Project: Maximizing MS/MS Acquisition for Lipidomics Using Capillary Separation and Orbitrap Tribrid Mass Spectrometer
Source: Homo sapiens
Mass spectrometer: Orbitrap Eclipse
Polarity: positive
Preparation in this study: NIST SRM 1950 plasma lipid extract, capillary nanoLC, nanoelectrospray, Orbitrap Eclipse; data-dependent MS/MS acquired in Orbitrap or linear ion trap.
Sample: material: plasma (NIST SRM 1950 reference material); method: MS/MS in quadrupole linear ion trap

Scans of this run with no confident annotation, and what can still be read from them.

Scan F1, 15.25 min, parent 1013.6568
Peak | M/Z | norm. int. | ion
1 | 86.080 | 9 | 
2 | 104.097 | 84 | 
3 | 105.107 | 4 | 
4 | 184.009 | 100 | C3H6NO8+
5 | 185.111 | 6 | 
6 | 185.978 | 2 | 
7 | 202.965 | 22 | C6H5O4P2+
8 | 206.155 | 3 | 
9 | 261.878 | 6 | 
10 | 262.180 | 9 | C16H24NO2+
11 | 358.217 | 4 | 
12 | 387.848 | 3 | 
13 | 417.229 | 3 | 
14 | 476.265 | 2 | 
15 | 478.371 | 17 | 
16 | 483.179 | 3 | 
17 | 493.082 | 3 | 
18 | 494.234 | 2 | 
19 | 494.759 | 3 | 
20 | 495.085 | 6 | 
21 | 495.421 | 9 | 
22 | 495.937 | 2 | 
23 | 496.376 | 53 | 
24 | 502.254 | 20 | 
25 | 503.290 | 3 | 
26 | 509.512 | 2 | 
27 | 520.385 | 50 | 
28 | 520.935 | 3 | 
29 | 521.419 | 11 | 
30 | 522.384 | 7 | 
31 | 620.238 | 11 | 
32 | 650.284 | 3 | 
33 | 912.443 | 8 | 
What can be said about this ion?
A weak lead: LPC 16:0, C24H50NO7P, [2M+Na]+. This ion alone may not settle the call. Confidence 0.54.

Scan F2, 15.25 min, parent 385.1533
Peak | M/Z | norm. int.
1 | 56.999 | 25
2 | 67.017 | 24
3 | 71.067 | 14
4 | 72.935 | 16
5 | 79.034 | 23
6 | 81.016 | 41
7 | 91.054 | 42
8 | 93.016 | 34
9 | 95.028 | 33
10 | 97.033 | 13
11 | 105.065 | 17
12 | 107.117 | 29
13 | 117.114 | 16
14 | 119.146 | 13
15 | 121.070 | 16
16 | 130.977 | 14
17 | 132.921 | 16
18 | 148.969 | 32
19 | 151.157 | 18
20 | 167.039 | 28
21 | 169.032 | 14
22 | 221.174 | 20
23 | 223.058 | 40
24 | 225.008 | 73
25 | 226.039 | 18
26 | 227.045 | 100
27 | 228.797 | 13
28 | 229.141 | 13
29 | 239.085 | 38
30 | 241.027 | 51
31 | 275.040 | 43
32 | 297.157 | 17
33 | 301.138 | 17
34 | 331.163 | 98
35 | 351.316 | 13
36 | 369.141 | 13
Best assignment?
No annotation.

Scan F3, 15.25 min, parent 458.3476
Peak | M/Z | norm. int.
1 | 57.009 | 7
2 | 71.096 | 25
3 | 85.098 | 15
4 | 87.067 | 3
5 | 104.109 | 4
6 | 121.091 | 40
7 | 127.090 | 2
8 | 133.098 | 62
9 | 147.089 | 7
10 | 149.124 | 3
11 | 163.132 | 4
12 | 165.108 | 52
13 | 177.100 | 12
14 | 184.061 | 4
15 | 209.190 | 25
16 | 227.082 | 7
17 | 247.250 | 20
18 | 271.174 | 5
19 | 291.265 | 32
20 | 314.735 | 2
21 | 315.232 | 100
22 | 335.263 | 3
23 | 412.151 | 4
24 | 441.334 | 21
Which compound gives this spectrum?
The ion is C25H48NO6+. A better scan would help confirm this. Some main peaks are unassigned, so the spectrum may be mixed.

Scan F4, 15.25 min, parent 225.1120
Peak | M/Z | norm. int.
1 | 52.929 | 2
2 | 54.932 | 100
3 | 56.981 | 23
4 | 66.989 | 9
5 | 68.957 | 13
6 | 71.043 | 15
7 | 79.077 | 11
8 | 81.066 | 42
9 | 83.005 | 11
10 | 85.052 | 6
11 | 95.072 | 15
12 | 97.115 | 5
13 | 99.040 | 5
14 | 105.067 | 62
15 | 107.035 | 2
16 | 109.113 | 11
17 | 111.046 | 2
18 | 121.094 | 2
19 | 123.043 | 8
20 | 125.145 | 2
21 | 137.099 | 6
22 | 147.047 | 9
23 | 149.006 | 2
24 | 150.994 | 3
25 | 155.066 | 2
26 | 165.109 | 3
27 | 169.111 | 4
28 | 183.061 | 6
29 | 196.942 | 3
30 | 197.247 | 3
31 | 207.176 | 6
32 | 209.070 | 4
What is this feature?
The ion is C12H17O4+. A better scan would help confirm this.

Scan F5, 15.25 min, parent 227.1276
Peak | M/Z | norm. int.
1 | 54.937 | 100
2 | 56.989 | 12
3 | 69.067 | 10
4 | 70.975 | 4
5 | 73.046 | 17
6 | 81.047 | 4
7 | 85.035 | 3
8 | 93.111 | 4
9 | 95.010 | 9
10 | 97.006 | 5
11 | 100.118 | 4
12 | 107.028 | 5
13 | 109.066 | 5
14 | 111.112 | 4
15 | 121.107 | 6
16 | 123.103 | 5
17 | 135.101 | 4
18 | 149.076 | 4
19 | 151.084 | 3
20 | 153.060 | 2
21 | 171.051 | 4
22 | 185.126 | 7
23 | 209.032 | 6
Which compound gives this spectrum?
The ion is C12H19O4+. A better scan would help confirm this. Some main peaks are unassigned, so the spectrum may be mixed.

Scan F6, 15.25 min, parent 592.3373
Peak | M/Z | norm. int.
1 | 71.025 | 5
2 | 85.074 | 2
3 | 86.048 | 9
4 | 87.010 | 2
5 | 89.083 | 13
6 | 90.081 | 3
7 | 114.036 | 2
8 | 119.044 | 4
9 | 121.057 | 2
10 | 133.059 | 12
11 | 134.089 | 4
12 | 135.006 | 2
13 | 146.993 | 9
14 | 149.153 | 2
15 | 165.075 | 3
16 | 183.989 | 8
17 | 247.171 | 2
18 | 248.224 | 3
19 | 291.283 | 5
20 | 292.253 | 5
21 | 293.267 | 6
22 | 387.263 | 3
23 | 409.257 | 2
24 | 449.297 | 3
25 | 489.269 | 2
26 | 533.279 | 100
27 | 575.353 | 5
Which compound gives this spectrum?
Ion formula probably C30H52NNaO7P+. A better scan would help confirm this. Some main peaks are unassigned, so the spectrum may be mixed.

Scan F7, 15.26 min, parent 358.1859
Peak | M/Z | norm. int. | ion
1 | 87.026 | 3 | 
2 | 89.083 | 45 | 
3 | 91.029 | 4 | 
4 | 93.018 | 12 | C2H5O4+
5 | 95.109 | 4 | 
6 | 99.026 | 17 | 
7 | 100.047 | 7 | 
8 | 103.119 | 2 | 
9 | 119.100 | 3 | 
10 | 121.028 | 100 | C7H5O2+
11 | 133.047 | 17 | 
12 | 147.067 | 7 | 
13 | 148.978 | 2 | 
14 | 165.064 | 26 | 
15 | 177.071 | 3 | 
16 | 209.071 | 3 | 
17 | 270.273 | 3 | 
18 | 340.988 | 2 | 
Identity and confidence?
Ion formula probably C17H28NO7+. Confidence 0.59.

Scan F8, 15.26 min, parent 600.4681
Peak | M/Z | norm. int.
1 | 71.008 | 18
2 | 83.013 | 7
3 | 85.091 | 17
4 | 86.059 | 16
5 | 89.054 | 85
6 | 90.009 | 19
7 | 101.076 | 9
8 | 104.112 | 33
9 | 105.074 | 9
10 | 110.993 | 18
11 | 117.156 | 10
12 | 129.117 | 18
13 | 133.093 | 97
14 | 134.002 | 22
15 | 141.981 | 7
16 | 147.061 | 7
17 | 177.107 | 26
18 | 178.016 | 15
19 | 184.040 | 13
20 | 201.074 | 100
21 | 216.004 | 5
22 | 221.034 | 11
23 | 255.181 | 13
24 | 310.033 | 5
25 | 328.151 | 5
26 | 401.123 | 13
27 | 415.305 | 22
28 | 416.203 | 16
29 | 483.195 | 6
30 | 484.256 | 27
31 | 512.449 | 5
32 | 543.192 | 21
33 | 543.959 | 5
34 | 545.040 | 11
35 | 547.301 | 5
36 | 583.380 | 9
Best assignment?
The ion is C30H66NO10+. A better scan would help confirm this. Some main peaks are unassigned, so the spectrum may be mixed.

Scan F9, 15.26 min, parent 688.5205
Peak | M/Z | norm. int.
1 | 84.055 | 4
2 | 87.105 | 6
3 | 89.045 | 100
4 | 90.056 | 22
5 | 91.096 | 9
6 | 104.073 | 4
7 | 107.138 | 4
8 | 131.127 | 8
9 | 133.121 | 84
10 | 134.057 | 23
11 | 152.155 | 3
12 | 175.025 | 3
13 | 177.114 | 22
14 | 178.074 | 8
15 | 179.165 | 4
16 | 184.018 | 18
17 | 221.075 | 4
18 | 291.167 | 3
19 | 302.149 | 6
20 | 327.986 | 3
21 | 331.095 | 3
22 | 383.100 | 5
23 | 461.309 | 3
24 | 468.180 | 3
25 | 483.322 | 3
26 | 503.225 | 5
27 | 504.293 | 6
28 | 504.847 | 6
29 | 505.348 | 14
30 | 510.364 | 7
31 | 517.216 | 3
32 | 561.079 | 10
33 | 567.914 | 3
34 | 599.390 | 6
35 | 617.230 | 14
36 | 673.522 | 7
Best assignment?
Ion formula probably C34H74NO12+. A better scan would help confirm this.

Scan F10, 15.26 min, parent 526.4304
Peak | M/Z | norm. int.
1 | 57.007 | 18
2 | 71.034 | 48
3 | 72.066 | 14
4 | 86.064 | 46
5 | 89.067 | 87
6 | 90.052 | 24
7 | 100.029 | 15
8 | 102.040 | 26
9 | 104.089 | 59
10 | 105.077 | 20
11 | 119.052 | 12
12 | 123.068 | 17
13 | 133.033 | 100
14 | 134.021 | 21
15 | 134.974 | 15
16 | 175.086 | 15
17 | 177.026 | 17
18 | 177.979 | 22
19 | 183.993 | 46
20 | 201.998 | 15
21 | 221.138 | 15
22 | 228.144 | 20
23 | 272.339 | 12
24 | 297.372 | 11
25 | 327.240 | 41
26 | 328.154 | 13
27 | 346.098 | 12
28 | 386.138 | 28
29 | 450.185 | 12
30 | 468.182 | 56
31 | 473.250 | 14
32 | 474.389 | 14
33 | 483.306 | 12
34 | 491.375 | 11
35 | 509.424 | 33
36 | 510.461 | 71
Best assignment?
Ion formula probably C27H60NO8+. A better scan would help confirm this. Some main peaks are unassigned, so the spectrum may be mixed.

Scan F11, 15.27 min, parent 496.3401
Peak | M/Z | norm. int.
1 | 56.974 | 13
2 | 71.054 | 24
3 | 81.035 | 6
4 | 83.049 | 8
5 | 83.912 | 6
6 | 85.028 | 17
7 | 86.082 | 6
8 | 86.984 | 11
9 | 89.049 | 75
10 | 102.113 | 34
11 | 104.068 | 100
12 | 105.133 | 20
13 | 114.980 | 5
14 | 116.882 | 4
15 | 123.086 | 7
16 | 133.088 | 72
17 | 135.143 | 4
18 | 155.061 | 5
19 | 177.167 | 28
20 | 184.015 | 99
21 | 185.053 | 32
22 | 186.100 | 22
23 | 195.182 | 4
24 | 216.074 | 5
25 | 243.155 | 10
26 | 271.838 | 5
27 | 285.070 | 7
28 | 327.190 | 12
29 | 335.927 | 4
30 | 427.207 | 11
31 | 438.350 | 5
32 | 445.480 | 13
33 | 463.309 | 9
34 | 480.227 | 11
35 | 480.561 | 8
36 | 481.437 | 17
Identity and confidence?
Ion formula probably C24H51NO7P+.

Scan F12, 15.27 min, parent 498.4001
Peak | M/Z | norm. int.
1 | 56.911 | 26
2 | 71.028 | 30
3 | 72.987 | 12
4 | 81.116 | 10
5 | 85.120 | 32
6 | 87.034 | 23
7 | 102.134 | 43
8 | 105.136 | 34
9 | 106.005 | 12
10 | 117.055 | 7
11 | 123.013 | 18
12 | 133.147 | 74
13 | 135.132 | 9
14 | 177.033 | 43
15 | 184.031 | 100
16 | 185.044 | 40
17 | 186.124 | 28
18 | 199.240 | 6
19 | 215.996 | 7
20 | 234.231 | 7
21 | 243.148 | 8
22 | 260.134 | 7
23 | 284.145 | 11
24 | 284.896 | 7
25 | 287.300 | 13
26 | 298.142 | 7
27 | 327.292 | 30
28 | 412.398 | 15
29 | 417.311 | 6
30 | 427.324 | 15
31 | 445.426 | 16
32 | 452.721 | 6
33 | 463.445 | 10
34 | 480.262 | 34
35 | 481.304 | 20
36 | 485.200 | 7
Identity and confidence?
Neutral losses: C3H2O3 to 412.398.

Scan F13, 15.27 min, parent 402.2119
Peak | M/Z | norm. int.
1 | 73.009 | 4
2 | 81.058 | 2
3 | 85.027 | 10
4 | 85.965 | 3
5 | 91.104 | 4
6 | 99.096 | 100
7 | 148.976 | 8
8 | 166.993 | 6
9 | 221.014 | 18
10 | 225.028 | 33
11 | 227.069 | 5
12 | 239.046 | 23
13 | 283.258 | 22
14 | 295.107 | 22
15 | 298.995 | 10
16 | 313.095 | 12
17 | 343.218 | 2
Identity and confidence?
Reads as siloxane background ion. A better scan would help confirm this. Confidence 0.93.

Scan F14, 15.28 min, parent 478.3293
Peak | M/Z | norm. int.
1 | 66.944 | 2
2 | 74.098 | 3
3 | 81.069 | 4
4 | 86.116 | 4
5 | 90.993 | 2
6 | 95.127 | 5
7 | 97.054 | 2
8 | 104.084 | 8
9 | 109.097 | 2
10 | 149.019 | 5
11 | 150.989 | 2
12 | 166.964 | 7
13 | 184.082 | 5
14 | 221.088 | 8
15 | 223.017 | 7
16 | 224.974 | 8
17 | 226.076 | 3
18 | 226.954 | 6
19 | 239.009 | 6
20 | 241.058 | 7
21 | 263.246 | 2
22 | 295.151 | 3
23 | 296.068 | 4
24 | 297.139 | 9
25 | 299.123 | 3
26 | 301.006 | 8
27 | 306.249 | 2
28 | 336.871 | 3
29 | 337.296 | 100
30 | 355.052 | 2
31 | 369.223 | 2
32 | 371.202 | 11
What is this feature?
Ion formula probably C24H49NO6P+. This ion alone may not settle the call. Confidence 0.55.

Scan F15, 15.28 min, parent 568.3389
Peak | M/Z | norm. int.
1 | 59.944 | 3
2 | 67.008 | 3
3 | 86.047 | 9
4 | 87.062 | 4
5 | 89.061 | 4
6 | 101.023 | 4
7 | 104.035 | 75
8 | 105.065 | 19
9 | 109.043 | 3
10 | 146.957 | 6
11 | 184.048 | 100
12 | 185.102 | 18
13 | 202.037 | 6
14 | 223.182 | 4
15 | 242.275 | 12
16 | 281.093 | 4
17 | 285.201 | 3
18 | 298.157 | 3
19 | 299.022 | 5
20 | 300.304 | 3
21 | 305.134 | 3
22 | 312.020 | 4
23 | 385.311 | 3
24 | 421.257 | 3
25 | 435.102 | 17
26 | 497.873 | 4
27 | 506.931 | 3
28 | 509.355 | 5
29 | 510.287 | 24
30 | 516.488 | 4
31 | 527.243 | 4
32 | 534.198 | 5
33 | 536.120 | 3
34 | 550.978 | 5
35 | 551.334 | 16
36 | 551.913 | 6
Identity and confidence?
Ion formula probably C30H51NO7P+. A better scan would help confirm this.

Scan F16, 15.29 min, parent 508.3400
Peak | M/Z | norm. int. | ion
1 | 71.038 | 2 | 
2 | 85.058 | 3 | 
3 | 89.067 | 8 | 
4 | 94.948 | 2 | 
5 | 123.068 | 4 | 
6 | 133.124 | 4 | 
7 | 146.986 | 2 | 
8 | 184.060 | 100 | C8H10NO4+
9 | 185.027 | 18 | 
10 | 214.959 | 2 | 
11 | 463.191 | 2 | 
12 | 473.315 | 5 | 
13 | 491.289 | 8 | 
Identity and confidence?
Ion formula probably C25H51NO7P+. A better scan would help confirm this. Confidence 0.79.
